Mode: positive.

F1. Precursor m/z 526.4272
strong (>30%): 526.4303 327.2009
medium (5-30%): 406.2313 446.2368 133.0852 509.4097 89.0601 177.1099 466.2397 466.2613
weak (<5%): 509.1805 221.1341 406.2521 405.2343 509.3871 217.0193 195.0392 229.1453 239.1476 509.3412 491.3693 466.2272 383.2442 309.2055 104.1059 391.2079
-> C27H60NO8+; most likely C27H56O8 as [M+NH4]+. No structure assigned. Observed at 195 s.
Fragment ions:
- 327.2009 C14H31O8+
- 526.4303 C27H60NO8+ precursor

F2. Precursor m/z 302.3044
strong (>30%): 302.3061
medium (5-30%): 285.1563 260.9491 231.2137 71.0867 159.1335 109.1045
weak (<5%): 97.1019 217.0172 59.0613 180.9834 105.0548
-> Tentative composition C18H40NO2+. Observed at 198 s.

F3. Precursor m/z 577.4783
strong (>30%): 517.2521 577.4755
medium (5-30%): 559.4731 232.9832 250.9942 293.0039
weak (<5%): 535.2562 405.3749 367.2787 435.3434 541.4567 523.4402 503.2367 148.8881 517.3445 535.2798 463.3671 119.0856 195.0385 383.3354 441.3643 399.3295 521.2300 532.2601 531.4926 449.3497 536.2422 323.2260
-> Tentative composition C36H65O5+. A better scan would help confirm this. Much of the strong signal is not assigned to this ion. Observed at 195 s.

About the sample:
Sample origin: Homo sapiens
Study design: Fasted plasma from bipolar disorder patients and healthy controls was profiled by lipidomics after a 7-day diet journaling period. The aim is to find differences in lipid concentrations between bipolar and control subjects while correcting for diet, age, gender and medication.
Material: fasted plasma
Clinical group: healthy control
Method: positive mode QTOF
Project: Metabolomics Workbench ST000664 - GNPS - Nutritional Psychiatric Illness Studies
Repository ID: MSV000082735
